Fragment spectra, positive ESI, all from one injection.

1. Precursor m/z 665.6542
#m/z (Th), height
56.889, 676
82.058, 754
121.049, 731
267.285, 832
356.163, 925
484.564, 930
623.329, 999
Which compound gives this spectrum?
Composition C42H85N2O3+; not identified further. A better scan would help confirm this. Some main peaks are unassigned, so the spectrum may be mixed. RT 34.9 min.

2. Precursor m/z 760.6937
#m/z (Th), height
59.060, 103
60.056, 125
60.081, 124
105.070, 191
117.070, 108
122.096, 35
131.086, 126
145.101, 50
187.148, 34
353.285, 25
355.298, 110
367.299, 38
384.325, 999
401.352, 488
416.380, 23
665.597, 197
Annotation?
By mass alone: 145.101 C11H13+, 131.086 C10H11+, 117.070 C9H9+, 105.070 C8H9+, 60.081 C3H10N+, 59.060 C2H7N2+. No confident formula. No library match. RT 34.8 min.

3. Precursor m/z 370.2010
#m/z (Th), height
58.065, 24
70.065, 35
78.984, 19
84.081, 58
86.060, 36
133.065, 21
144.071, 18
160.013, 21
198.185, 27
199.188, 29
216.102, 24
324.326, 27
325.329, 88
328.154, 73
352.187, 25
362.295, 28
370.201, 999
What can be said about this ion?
Composition C22H28NO4+; not identified further. RT 34.8 min.

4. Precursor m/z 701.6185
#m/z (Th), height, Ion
95.085, 23, 
105.070, 224, C8H9+
117.070, 128, C9H9+
122.096, 33, 
131.085, 186, C10H11+
143.085, 28, 
145.101, 64, C11H13+
159.117, 26, 
173.132, 21, 
187.148, 32, 
215.178, 29, 
286.216, 21, 
355.299, 151, C25H39O+
367.299, 52, C26H39O+
384.325, 999, C26H42NO+
401.352, 430, C26H45N2O+
665.595, 67, C44H77N2O2+
Which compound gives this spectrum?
Tentatively CCCCCCC(O)CCCCCCCCCCC(=O)NCc1cccc(CNC(=O)CCCCCCCCCCC(O)CCCCCC)c1 or a related isomer (C44H80N2O4, [M+H]+). RT 34.8 min.
Ranked candidates for C44H80N2O4 [M+H]+: 54% CCCCCCC(O)CCCCCCCCCCC(=O)NCc1cccc(CNC(=O)CCCCCCCCCCC(O)CCCCCC)c1 | 46% not listed

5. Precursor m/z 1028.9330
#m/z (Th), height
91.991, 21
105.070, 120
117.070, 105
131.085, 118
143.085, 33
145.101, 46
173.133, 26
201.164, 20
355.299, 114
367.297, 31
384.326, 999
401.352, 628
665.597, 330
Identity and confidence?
By mass alone: 131.085 C10H11+, 117.070 C9H9+, 105.070 C8H9+. No confident formula. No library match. RT 34.7 min.

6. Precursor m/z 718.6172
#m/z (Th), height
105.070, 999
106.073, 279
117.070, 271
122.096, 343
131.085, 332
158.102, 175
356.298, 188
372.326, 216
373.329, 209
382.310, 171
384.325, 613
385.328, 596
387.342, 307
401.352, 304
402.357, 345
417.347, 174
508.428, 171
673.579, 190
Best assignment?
By mass alone: 131.085 C10H11+, 122.096 C8H12N+, 117.070 C9H9+, 105.070 C8H9+. No confident formula. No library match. RT 34.8 min.

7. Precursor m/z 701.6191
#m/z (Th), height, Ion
81.070, 22, 
95.086, 22, 
105.070, 247, C8H9+
117.070, 132, C9H9+
122.096, 31, 
131.085, 183, C10H11+
143.085, 24, 
145.101, 61, C11H13+
159.116, 36, 
173.132, 30, 
187.148, 23, 
201.164, 24, 
355.299, 140, C25H39O+
367.299, 57, C26H39O+
384.325, 999, C26H42NO+
401.352, 467, C26H45N2O+
665.598, 70, C44H77N2O2+
Identity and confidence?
Tentatively CCCCCCC(O)CCCCCCCCCCC(=O)NCc1cccc(CNC(=O)CCCCCCCCCCC(O)CCCCCC)c1 or a related isomer (C44H80N2O4, [M+H]+). RT 34.7 min.
Ranked candidates for C44H80N2O4 [M+H]+: 54% CCCCCCC(O)CCCCCCCCCCC(=O)NCc1cccc(CNC(=O)CCCCCCCCCCC(O)CCCCCC)c1 | 46% not listed

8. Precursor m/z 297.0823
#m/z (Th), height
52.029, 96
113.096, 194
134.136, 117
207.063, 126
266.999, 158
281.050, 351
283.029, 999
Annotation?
Ion formula probably C12H13F3N2NaO2+. Some main peaks are unassigned, so the spectrum may be mixed. RT 35.2 min.

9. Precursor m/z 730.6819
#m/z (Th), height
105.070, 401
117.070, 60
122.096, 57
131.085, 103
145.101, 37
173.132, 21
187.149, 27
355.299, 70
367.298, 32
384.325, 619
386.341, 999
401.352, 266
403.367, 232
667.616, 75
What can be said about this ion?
By mass alone: 131.085 C10H11+, 122.096 C8H12N+, 117.070 C9H9+, 105.070 C8H9+. Ranked ion formulas (unconfirmed): C46H88N3O3+ 0.24. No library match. RT 34.8 min.

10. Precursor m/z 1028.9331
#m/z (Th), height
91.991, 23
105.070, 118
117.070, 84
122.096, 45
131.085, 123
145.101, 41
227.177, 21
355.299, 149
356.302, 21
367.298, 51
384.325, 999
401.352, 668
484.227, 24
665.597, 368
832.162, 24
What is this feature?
By mass alone: 131.085 C10H11+, 117.070 C9H9+, 105.070 C8H9+. No confident formula. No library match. RT 34.8 min.

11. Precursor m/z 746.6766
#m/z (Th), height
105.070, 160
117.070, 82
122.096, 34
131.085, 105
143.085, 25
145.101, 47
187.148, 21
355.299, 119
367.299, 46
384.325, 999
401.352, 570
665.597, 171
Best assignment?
By mass alone: 131.085 C10H11+, 117.070 C9H9+, 105.070 C8H9+. Ranked ion formulas (unconfirmed): C46H88N3O4+ 0.27. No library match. RT 34.8 min.

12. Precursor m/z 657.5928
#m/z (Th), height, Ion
81.070, 32, 
95.085, 22, 
105.070, 672, C8H9+
117.070, 85, C9H9+
122.096, 64, C8H12N+
131.085, 131, C10H11+
143.085, 25, 
145.101, 47, C11H13+
187.148, 30, 
271.205, 25, 
355.298, 81, C25H39O+
358.310, 999, C24H40NO+
367.298, 28, 
375.337, 175, C24H43N2O+
384.325, 533, C26H42NO+
401.353, 150, C26H45N2O+
Annotation?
Ion formula probably C42H77N2O3+. RT 34.8 min.

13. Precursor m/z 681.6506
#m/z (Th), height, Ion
83.085, 21, 
100.112, 407, C6H14N+
117.139, 86, C6H17N2+
364.357, 241, C24H46NO+
381.383, 999, C24H49N2O+
645.628, 497, C42H81N2O2+
What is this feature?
Tentatively CCCCCCC(O)CCCCCCCCCCC(=O)NCCCCCCNC(=O)CCCCCCCCCCC(O)CCCCCC or a related isomer (C42H84N2O4, [M+H]+). RT 34.8 min.
Ranked candidates for C42H84N2O4 [M+H]+: 51% CCCCCCC(O)CCCCCCCCCCC(=O)NCCCCCCNC(=O)CCCCCCCCCCC(O)CCCCCC | 49% not listed

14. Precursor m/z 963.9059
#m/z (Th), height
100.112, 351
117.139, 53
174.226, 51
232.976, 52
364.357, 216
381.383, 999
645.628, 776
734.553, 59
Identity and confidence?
By mass alone: 117.139 C6H17N2+, 100.112 C6H14N+. No confident formula. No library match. RT 34.8 min.

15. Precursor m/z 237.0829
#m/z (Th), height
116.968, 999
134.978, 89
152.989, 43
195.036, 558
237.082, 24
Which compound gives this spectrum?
Reads as calcium adduct ion (CaC8H21O3S+). RT 34.7 min.

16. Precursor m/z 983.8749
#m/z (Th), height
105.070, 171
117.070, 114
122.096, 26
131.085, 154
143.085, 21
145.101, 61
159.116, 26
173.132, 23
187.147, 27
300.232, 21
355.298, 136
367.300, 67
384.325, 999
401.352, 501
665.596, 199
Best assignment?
By mass alone: 145.101 C11H13+, 131.085 C10H11+, 117.070 C9H9+, 105.070 C8H9+. No confident formula. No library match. RT 34.8 min.

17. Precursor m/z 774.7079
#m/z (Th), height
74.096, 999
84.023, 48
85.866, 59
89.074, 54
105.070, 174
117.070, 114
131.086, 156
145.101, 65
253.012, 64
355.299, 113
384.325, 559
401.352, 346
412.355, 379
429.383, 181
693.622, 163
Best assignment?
By mass alone: 145.101 C11H13+, 131.086 C10H11+, 117.070 C9H9+, 105.070 C8H9+, 74.096 C4H12N+. No confident formula. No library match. RT 34.8 min.

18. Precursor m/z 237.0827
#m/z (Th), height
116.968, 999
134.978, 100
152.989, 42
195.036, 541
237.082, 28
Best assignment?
Reads as calcium adduct ion (CaC8H21O3S+). RT 34.8 min.

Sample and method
Organism or sample type: Homo sapiens
Instrument: Thermo Q Exactive Orbitrap
Preparation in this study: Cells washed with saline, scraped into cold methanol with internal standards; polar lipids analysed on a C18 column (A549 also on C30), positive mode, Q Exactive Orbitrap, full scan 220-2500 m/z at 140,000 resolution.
Method: reversed phase C30, positive mode
Time: 24 hours
Strain: A549
Material: lung cancer cells
Genotype: wild type
Title: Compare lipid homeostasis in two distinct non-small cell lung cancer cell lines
